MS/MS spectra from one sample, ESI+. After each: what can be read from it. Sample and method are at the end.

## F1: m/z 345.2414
DOMINANT [>50%]: [243.174, 345.240 [precursor], 81.031 [C3H6NaO+]]
MAJOR [20-50%]: [125.058 [C5H10NaO2+]]
MINOR [5-20%]: [261.184, 183.101, 244.176, 143.068 [C5H12NaO3+], 147.119 [C11H15+], 107.087 [C8H11+], 203.178, 163.150 [C12H19+], 99.043 [C3H8NaO2+], 81.070 [C6H9+], 121.100]
Assignment: Likely formula C20H34O3 ([M+Na]+, ion C20H34NaO3+). (p = 0.84). It comes off at 8.0 min.
Structure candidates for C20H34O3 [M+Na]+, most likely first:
CC(C)CC(=O)OC1CC2(C)OC(C)(C)C1CC1C(C)CCC12 (11%)
CC1=CCC2(C)CCC(O)(C(C)C)C2C(OC(=O)CC(C)C)C1 (5%)
CCC(C)C(=O)OC(C)(C)C12CC3CC(C1)C(C(C)(C)O)(C3)C2 (4%)
other (80%)

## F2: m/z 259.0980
DOMINANT [>50%]: [259.098 [precursor]]
MAJOR [20-50%]: [229.051 [C13H9O4+ (C2H6 lost)]]
MINOR [5-20%]: [227.073 [C14H11O3+ (CH4O lost)]]
TRACE [<5%]: [201.053, 217.051 [C12H9O4+ (C3H6 lost)], 213.057 [C13H9O3+ (C2H6O lost)], 205.049 [C11H9O4+ (C4H6 lost)], 202.028, 189.054 [C11H9O3+ (C4H6O lost)], 226.067, 244.076, 203.069, 243.068 [C14H11O4+ (CH4 lost)], 177.049, 174.035, 195.049, 199.076 [C13H11O2+ (C2H4O2 lost)], 217.122, 172.084, 191.020, 252.953, 203.020, 109.105, 200.118, 215.034 [C12H7O4+ (C3H8 lost)]]
Assignment: Likely formula C15H14O4 ([M+H]+, ion C15H15O4+). (p = 0.87). It comes off at 8.1 min.
Structure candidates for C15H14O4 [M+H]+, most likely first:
Xanthoxyletin, COc1c2c(cc3oc(=O)ccc13)OC(C)(C)C=C2 (24%)
5-Methoxyseselin, COc1cc2c(c3oc(=O)ccc13)C=CC(C)(C)O2 (7%)
other (69%)

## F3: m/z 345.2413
DOMINANT [>50%]: [345.242 [precursor], 243.173 [C15H24NaO+], 125.058 [C5H10NaO2+]]
MAJOR [20-50%]: [81.031 [C3H6NaO+]]
MINOR [5-20%]: [261.186, 183.099 [C8H16NaO3+], 143.070, 175.045, 163.149 [C12H19+], 244.181, 203.180, 343.228, 107.087 [C8H11+], 105.069, 284.112, 86.022, 81.071 [C6H9+], 318.933, 316.133]
TRACE [<5%]: [231.109, 311.167, 277.938, 210.077, 292.850, 329.018, 163.078, 241.161, 320.257]
Assignment: Likely formula C20H34O3 ([M+Na]+, ion C20H34NaO3+). (p = 0.81). It comes off at 8.1 min.
Structure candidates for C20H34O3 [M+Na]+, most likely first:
CC(C)CC(=O)OC1CC2(C)OC(C)(C)C1CC1C(C)CCC12 (11%)
CC1=CCC2(C)CCC(O)(C(C)C)C2C(OC(=O)CC(C)C)C1 (5%)
CCC(C)C(=O)OC(C)(C)C12CC3CC(C1)C(C(C)(C)O)(C3)C2 (4%)
other (80%)

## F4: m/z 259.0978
DOMINANT [>50%]: [259.099 [precursor]]
MAJOR [20-50%]: [229.051 [C13H9O4+ (C2H6 lost)]]
MINOR [5-20%]: [227.073 [C14H11O3+ (CH4O lost)], 205.052 [C11H9O4+ (C4H6 lost)], 201.058]
TRACE [<5%]: [213.058, 217.050 [C12H9O4+ (C3H6 lost)], 244.070, 230.055, 173.061 [C11H9O2+ (C4H6O2 lost)], 189.054 [C11H9O3+ (C4H6O lost)], 231.062, 234.940, 243.064, 203.069, 171.081 [C12H11O+ (C3H4O3 lost)], 202.029, 217.087 [C13H13O3+ (C2H2O lost)], 190.063, 228.072, 153.070 [C12H9+], 187.040 [C11H7O3+ (C4H8O lost)], 202.059, 215.079, 218.055, 161.057, 202.087, 226.067]
Assignment: Likely formula C15H14O4 ([M+H]+, ion C15H15O4+). (p = 0.89). It comes off at 8.1 min.
Structure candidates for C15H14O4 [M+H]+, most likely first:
Xanthoxyletin, COc1c2c(cc3oc(=O)ccc13)OC(C)(C)C=C2 (24%)
5-Methoxyseselin, COc1cc2c(c3oc(=O)ccc13)C=CC(C)(C)O2 (7%)
other (69%)

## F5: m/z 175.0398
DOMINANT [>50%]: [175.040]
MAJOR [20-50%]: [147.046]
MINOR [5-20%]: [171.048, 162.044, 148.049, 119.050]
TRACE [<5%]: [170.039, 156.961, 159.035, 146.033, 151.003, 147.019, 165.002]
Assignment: Ion formula C10H7O3+; adduct and structure open. A better scan would help confirm this. It comes off at 8.2 min.

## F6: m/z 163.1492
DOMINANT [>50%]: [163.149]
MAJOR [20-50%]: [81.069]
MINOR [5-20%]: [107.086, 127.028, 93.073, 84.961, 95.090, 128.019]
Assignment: Tentative composition C12H19+. A better scan would help confirm this. It comes off at 8.2 min.

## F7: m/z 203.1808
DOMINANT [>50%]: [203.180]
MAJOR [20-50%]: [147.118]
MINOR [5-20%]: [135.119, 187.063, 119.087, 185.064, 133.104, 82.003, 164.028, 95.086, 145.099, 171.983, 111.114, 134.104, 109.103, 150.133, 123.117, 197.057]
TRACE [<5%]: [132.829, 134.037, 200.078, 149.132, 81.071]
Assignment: Ion formula C15H23+; adduct and structure open. A better scan would help confirm this. It comes off at 8.2 min.

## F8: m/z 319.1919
DOMINANT [>50%]: [195.066 [C10H11O4+]]
MAJOR [20-50%]: [177.055 [C10H9O3+]]
MINOR [5-20%]: [319.193 [precursor], 196.070, 294.685]
Assignment: Likely formula C19H26O4 ([M+H]+, ion C19H27O4+). A better scan would help confirm this. (p = 0.74). It comes off at 8.2 min.

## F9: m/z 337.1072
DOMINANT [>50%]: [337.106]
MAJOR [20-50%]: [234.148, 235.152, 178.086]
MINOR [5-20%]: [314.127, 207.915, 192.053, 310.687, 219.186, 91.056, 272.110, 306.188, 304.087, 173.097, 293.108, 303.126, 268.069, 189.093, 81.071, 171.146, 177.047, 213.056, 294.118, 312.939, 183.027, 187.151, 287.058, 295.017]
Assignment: By mass alone: 91.056 C7H7+, 81.071 C6H9+. Commonly read as 91.056 (benzyl or tropylium), though other structures fit. It comes off at 8.3 min.

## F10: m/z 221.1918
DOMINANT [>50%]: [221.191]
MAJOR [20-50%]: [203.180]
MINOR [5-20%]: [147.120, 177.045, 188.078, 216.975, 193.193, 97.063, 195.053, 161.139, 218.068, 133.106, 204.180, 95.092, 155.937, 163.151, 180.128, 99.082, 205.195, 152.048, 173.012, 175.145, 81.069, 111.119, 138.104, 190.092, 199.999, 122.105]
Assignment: Ion formula C15H25O+; adduct and structure open. A better scan would help confirm this. It comes off at 8.3 min.

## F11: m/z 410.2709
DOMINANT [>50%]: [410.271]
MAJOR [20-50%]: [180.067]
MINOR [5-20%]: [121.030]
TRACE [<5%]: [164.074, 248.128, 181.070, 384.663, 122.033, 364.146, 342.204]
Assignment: Ranked ion formulas (unconfirmed): C23H40NO3S+, score 0.34. It comes off at 8.3 min.

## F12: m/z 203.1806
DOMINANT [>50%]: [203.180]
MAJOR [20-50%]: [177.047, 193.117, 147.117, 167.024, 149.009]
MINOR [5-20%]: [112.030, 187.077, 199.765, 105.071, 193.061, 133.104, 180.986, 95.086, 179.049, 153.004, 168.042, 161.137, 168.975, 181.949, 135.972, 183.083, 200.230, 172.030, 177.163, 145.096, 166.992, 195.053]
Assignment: Tentative composition C15H23+. A better scan would help confirm this. Some main peaks are unassigned, so the spectrum may be mixed. It comes off at 8.4 min.

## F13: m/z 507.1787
DOMINANT [>50%]: [507.178 [precursor]]
MINOR [5-20%]: [265.086, 504.169]
TRACE [<5%]: [313.141, 383.126 [C23H20NaO4+], 266.090, 504.672, 299.091, 251.073 [C16H11O3+], 505.173, 272.074, 487.201, 257.079 [C13H14NaO4+], 262.079, 280.086, 392.127, 204.071, 391.147, 505.286, 259.089, 257.149, 342.074, 314.152, 357.123, 488.209, 189.118, 281.076, 297.903]
Assignment: Tentative composition C30H28NaO6+. A better scan would help confirm this. (p = 0.82). It comes off at 8.4 min.

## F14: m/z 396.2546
DOMINANT [>50%]: [166.051 [C8H8NO3+], 396.255 [precursor]]
MAJOR [20-50%]: [121.029 [C7H5O2+]]
MINOR [5-20%]: [150.058, 234.113 [C13H16NO3+], 328.192 [C20H26NO3+ (C5H8 lost)], 167.053, 273.077, 313.150]
TRACE [<5%]: [206.156 [C13H20NO+], 163.146, 81.070 [C6H9+]]
Assignment: Likely formula C25H33NO3 ([M+H]+, ion C25H34NO3+). A better scan would help confirm this. (p = 0.76). It comes off at 8.4 min.

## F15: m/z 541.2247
DOMINANT [>50%]: [245.082 [C14H13O4+], 473.162 [C28H25O7+ (C5H8 lost)], 313.145 [C19H21O4+]]
MAJOR [20-50%]: [239.074]
MINOR [5-20%]: [474.158, 507.492, 314.147, 417.095, 257.082 [C15H13O4+], 508.000, 485.154, 510.004, 272.060, 215.073 [C13H11O3+], 163.151, 426.144, 451.494, 518.997, 271.138, 281.062, 299.088, 175.042, 266.149, 498.486, 201.052, 271.107, 453.505, 203.039]
Assignment: Likely formula C33H32O7 ([M+H]+, ion C33H33O7+). A better scan would help confirm this. (p = 0.91). It comes off at 8.4 min.

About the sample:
Sample origin: Citrus sinensis
Instrument: maXis 4G
Preparation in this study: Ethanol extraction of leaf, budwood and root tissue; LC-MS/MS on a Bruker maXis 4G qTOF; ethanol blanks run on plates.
Strain: Hamlin scion
Material: Roots
Genotype: rootstock Swingle
Setting: orchard grove
Disease rating: 3.5
Extract: ethanol
Health: Sick
Data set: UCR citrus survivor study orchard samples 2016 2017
